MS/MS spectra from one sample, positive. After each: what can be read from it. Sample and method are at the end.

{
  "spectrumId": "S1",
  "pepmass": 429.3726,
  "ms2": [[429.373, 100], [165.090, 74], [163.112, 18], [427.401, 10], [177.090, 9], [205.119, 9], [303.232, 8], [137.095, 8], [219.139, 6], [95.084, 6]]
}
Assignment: Formula candidates: C29H49O2+ 0.82. Under C29H49O2+: main product ions: 177.090 C11H13O2+, 165.090 C10H13O2+, 163.112 C11H15O+, 137.095 C9H13O+. Retention 8.7 min.

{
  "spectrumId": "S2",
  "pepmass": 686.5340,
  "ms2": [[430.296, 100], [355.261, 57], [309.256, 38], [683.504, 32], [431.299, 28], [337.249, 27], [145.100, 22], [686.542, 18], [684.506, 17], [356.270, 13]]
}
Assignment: Small ions: 145.100 C11H13+. Retention 8.6 min.

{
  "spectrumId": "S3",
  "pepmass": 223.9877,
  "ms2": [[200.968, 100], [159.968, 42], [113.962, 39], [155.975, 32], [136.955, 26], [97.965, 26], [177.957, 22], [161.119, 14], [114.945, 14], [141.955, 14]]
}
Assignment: Likely inorganic or metal-containing ion. Retention 10.1 min.

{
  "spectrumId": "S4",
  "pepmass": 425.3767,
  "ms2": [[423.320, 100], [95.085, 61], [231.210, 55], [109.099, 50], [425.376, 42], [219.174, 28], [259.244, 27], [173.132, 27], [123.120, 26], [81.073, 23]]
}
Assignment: The ion is C30H49O+. Some main peaks are unassigned, so the spectrum may be mixed. Retention 8.2 min.

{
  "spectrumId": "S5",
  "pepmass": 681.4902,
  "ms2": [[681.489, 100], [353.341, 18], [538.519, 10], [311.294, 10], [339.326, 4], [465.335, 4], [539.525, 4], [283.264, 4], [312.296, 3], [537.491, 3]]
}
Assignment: Not annotated. Retention 8.2 min.

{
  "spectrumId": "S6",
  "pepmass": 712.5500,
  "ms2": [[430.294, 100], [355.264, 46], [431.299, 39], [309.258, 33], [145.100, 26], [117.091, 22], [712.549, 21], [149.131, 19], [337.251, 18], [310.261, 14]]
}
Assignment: Tentatively CCCCCC=CCC=CCCCCCCCC(=O)OC1CCC2(C)C(CCC3C2CC(O)C2(C)C(C(C)CCC(=O)NCC(=O)O)CCC32)C1 or a related isomer (C44H73NO6, [M+H]+). Likely class: Steroids and steroid derivatives. This scan alone may not settle the call. Retention 8.6 min.
Possible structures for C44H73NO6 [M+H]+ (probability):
- CCCCCC=CCC=CCCCCCCCC(=O)OC1CCC2(C)C(CCC3C2CC(O)C2(C)C(C(C)CCC(=O)NCC(=O)O)CCC32)C1 0.33
- CCCCCC=CCC=CCCCCCCCC(=O)OC1CCC2(C)C(C1)CC(O)C1C2CCC2(C)C(C(C)CCC(=O)NCC(=O)O)CCC12 (in silico) 0.05
- other 0.62
Peaks:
- 117.091 C6H13O2+
- 145.100 C11H13+
- 149.131 C11H17+
- 337.251 C24H33O+
- 430.294 C26H40NO4+
- 712.549 precursor

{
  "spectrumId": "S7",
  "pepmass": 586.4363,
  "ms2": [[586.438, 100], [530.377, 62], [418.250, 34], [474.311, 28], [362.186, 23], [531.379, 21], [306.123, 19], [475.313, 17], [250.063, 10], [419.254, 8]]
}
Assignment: Likely formula C36H60NO3P ([M+H]+, ion C36H61NO3P+). Retention 9.1 min.

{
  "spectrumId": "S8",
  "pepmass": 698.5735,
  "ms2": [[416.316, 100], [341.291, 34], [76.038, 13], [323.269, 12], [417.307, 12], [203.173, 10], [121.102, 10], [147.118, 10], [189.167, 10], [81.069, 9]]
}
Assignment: Best ion formula, uncertain: C44H76NO5+. This scan alone may not settle the call. Retention 9.7 min.

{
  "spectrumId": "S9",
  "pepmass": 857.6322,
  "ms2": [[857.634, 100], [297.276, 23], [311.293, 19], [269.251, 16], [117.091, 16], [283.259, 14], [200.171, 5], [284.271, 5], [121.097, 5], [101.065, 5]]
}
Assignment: Small ions: 117.091 C6H13O2+. Retention 9.1 min.

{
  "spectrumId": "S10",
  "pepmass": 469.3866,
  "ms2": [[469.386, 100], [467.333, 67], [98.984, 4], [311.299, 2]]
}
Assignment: Best ion formula, uncertain: C26H54NaO5+. Another ion of the same compound would help confirm this. Retention 7.8 min.

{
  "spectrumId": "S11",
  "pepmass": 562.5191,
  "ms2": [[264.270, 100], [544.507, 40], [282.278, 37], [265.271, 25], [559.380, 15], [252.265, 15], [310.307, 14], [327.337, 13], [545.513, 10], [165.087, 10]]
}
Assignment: The ion is C36H68NO3+. This scan alone may not settle the call. Retention 8.9 min.

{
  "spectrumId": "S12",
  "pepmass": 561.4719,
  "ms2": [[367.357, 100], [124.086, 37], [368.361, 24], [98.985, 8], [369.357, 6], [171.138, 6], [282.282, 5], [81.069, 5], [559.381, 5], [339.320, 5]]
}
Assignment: Small ions: 124.086 C6H10N3+, 81.069 C6H9+. Retention 8.6 min.

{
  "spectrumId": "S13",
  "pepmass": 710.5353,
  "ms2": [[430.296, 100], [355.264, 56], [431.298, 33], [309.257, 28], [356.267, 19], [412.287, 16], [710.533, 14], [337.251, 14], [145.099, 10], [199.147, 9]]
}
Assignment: Unknown. Retention 8.2 min.

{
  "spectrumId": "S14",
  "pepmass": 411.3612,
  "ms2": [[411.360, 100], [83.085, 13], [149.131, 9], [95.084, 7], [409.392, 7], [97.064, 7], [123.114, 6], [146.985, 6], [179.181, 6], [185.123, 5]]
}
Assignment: Best ion formula, uncertain: C29H47O+. This scan alone may not settle the call. Retention 9.2 min.

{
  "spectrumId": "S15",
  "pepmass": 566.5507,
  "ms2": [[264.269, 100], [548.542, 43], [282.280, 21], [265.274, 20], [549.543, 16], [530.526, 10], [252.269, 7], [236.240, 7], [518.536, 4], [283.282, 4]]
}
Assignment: Best ion formula, uncertain: C36H72NO3+. This scan alone may not settle the call. Retention 10.0 min.

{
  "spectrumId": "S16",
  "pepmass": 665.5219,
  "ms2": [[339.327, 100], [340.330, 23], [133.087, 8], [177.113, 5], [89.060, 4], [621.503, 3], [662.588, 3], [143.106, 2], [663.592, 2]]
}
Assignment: Best ion formula, uncertain: C36H73O10+. This scan alone may not settle the call. Retention 7.9 min.

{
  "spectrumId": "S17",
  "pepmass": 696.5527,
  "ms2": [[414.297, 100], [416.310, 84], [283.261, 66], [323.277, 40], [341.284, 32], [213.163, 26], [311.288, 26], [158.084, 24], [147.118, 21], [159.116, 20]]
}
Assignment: The ion is C44H74NO5+. This scan alone may not settle the call. Retention 9.3 min.

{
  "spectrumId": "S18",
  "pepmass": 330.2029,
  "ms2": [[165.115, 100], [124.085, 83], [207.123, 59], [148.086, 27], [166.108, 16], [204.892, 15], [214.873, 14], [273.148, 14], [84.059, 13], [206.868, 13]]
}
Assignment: Unassigned. Retention 10.1 min.

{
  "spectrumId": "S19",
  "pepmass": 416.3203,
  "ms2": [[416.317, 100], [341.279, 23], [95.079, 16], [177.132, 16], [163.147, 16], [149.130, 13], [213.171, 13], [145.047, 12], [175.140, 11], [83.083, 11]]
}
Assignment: Small ions: 163.147 C12H19+. Retention 9.7 min.

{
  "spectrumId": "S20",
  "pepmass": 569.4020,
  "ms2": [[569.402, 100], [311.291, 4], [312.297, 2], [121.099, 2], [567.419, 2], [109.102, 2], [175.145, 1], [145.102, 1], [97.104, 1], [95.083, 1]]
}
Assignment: Best ion formula, uncertain: C30H58NaO8+. Another ion of the same compound would help confirm this. Retention 7.8 min.

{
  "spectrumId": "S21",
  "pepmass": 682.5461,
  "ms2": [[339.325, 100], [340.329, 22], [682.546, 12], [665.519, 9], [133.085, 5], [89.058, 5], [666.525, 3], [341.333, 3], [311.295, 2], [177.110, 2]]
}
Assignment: Likely formula C36H72O10 ([M+NH4]+, ion C36H76NO10+). Retention 7.9 min.

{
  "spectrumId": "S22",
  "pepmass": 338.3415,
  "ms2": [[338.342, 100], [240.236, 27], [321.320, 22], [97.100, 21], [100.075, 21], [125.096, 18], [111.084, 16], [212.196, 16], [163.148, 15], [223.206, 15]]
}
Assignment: Small ions: 100.075 C5H10NO+, 97.100 C7H13+. Retention 8.3 min.

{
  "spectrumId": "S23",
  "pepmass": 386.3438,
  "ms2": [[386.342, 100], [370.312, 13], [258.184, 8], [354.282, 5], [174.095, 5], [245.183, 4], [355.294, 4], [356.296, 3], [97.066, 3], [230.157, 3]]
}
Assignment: Unassigned. Retention 9.0 min.

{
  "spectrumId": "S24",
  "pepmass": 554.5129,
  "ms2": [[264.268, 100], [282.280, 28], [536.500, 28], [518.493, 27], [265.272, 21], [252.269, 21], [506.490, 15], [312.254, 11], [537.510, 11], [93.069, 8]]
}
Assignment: The ion is C34H68NO4+. Retention 8.9 min.

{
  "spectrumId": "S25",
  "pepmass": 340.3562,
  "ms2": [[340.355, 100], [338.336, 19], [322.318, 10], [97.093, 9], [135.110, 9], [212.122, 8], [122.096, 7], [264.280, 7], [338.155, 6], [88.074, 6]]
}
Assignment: Best ion formula, uncertain: C22H46NO+. This scan alone may not settle the call. Retention 8.3 min.

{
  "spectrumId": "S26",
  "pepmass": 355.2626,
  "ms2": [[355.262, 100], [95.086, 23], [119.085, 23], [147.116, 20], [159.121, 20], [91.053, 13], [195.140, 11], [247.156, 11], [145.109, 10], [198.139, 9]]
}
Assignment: The ion is C24H35O2+. Retention 8.7 min.

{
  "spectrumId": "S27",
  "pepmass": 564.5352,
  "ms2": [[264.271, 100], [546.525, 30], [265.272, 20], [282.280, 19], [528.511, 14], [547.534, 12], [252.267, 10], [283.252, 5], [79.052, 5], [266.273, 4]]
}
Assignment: The ion is C36H70NO3+. This scan alone may not settle the call. Retention 9.3 min.

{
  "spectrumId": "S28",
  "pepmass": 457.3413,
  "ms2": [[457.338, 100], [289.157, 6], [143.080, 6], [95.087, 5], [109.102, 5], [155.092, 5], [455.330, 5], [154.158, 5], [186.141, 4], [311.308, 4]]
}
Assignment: Best ion formula, uncertain: C24H51NaO4P+. Another ion of the same compound would help confirm this. Retention 8.2 min.

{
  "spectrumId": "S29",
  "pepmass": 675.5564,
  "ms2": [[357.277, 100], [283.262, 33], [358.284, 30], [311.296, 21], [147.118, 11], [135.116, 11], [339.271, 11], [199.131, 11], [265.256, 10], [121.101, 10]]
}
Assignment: Likely formula C42H74O6 ([M+H]+, ion C42H75O6+). Likely class: Steroids and steroid derivatives. Retention 8.2 min.
Possible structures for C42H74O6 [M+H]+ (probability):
- CCCCCCC(O)CCCCCCCCCCC(=O)OC1CCC2(C)C(CCC3C2CC(O)C2(C)C(C(C)CCC(=O)O)CCC32)C1 (in silico) 0.08
- CCCCCCC(O)CCCCCCCCCCC(=O)OC1CCC2(C)C(C1)CC(O)C1C2CCC2(C)C(C(C)CCC(=O)O)CCC12 (in silico) 0.06
- other 0.86
Peaks:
- 121.101 C9H13+
- 135.116 C10H15+
- 199.131 C11H19O3+
- 283.262 C18H35O2+
- 357.277 C24H37O2+
- 358.284 C24H38O2+•

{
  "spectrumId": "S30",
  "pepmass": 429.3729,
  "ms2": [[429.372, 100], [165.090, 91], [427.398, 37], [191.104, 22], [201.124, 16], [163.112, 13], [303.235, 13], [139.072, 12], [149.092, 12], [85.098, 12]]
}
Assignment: The ion is C29H49O2+. Retention 9.1 min.

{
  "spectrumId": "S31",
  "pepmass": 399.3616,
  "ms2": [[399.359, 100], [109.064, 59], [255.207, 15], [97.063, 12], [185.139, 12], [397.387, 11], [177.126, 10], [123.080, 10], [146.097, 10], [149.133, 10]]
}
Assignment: Likely formula C28H46O ([M+H]+, ion C28H47O+). Retention 9.1 min.

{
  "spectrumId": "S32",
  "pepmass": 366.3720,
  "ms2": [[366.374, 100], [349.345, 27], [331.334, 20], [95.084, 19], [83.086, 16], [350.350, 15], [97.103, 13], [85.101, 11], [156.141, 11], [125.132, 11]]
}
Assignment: Neutral losses: H2O + NH3 to 331.334. Small ions: 125.132 C9H17+, 85.101 C6H13+. Retention 8.3 min.

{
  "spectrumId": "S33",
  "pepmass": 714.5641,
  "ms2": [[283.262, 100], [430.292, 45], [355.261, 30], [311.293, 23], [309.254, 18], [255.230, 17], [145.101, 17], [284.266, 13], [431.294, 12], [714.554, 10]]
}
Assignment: Likely formula C44H75NO6 ([M+H]+, ion C44H76NO6+). Retention 9.2 min.
Possible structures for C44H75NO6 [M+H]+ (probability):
- CCCCCCCCCCCCCCCCCC(=O)OC1CCC2(C)C(CCC3C2CC(=O)C2(C)C(C(C)CCC(=O)NCC(=O)O)CCC32)C1 (in silico) 0.15
- other 0.85
Peaks:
- 145.101 C11H13+
- 255.230 C16H31O2+
- 283.262 C18H35O2+
- 311.293 C20H39O2+
- 355.261 C24H35O2+
- 430.292 C26H40NO4+

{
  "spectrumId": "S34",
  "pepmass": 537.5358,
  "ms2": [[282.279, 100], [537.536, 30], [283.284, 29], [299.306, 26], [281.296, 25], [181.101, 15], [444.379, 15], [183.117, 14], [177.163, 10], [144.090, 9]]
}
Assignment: The ion is C34H69N2O2+. This scan alone may not settle the call. Retention 9.9 min.

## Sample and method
Organism or sample type: Homo sapiens
MS platform: maXis
Preparation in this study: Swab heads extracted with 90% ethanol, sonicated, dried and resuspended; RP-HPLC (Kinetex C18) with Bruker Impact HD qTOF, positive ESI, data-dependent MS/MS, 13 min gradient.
Material: feces (swab extract)
Extract: 90% ethanol
Method: RP C18 LC-MS/MS positive, maXis qTOF
Title: AMG 500 antibiotics 09222016
